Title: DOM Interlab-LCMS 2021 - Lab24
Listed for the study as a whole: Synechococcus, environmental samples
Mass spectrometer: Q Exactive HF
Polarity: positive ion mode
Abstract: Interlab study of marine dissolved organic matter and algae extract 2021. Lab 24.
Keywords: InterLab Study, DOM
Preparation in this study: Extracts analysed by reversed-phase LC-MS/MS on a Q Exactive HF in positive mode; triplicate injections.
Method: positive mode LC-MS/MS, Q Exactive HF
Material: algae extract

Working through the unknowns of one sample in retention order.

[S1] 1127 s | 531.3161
81.0700;75 = C6H9+|93.0700;65 = C7H9+|125.0962;72 = C8H13O+|147.1171;89 = C11H15+|149.1327;73 = C11H17+
151.1120;198 = C10H15O+|161.1326;68 = C12H17+|277.2165;761 = C18H29O2+|351.2532;1000 = C21H35O4+ (loss of C6H12O6)|351.2775;69
Assignment: Tentatively the lipid MGMG 18:3;O (C27H46O10, [M+H]+).

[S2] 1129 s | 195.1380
81.0699;503 = C6H9+ (loss of C6H10O2)|89.0598;515|93.0699;342 = C7H9+ (loss of C5H10O2)|121.1012;415|135.1169;434 = C10H15+ (loss of C2H4O2)
149.1325;356 = C11H17+ (loss of CH2O2)|159.1168;371 = C12H15+ (loss of 2 H2O)|163.0390;1000|177.1639;526|195.1381;967 = precursor
Assignment: Composition C12H19O2+; not identified further.

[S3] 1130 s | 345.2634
71.0492;128 = C4H7O+|93.0700;108 = C7H9+|95.0855;94 = C7H11+|121.1012;145|127.1118;1000 = C8H15O+
155.1067;962 = C9H15O2+ (loss of C10H22O3)|199.0885;229|277.2164;111 = C18H29O2+ (loss of CH8O3)|285.1619;254|309.2029;84
Assignment: Likely formula C19H36O5 ([M+H]+, ion C19H37O5+).

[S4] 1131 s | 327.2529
81.0700;306 = C6H9+|95.0855;242 = C7H11+|98.9842;1000|109.1013;198 = C8H13+|174.9924;303
263.2007;228 = C17H27O2+ (loss of C2H8O2)|291.1958;898|309.1700;337|309.2057;326|327.2513;249 = precursor
Assignment: Ion formula probably C19H35O4+.

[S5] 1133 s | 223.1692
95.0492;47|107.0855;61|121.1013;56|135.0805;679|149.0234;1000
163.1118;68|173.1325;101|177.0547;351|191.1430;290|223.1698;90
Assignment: Composition C14H23O2+; not identified further. Much of the strong signal is not assigned to this ion.

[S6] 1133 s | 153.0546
93.0700;279|95.0856;201|97.0648;266 = C6H9O+ (loss of C2O2)|107.0855;368|109.1012;267
111.0441;1000 = C6H7O2+ (loss of C2H2O)|125.0598;851 = C7H9O2+ (loss of CO)|125.0962;183|135.1168;490|153.0547;733 = precursor
Assignment: Likely formula C8H8O3 ([M+H]+, ion C8H9O3+).

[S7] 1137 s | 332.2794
83.0856;114 = C6H11+|95.0856;334 = C7H11+|107.0856;218 = C8H11+|109.1013;236 = C8H13+|121.1013;180
135.1169;1000 = C10H15+ (loss of C8H23NO4)|149.1326;124 = C11H17+ (loss of C7H21NO4)|153.1275;373 = C10H17O+ (loss of C8H21NO3)|191.1795;732|209.1901;120
Assignment: Likely formula C18H34O4 ([M+NH4]+, ion C18H38NO4+).
Chance of each structure for C18H34O4 [M+NH4]+: CC(C)CC(C)(C#CC(C)(CC(C)C)OCCO)OCCO 0.29 | not listed 0.71

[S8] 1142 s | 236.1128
57.0338;49 = C3H5O+ (loss of C6H13NO5)|101.0600;63 = C5H9O2+ (loss of C4H9NO4)|109.1011;49 = C8H13+ (loss of CH5NO6)|119.0963;42|121.1009;67
159.0653;1000 = C7H11O4+ (loss of C2H7NO2)|190.1590;47|208.1696;69|219.0471;192|228.8616;42
Assignment: [M+NH4]+ of C9H14O6, probably triacetin, CC(=O)OCC(COC(C)=O)OC(C)=O.
Chance of each structure for C9H14O6 [M+NH4]+: triacetin, CC(=O)OCC(COC(C)=O)OC(C)=O 0.78 | 1,1-diacetyloxypropan-2-yl acetate, CC(=O)OC(C)C(OC(C)=O)OC(C)=O 0.08 | not listed 0.14
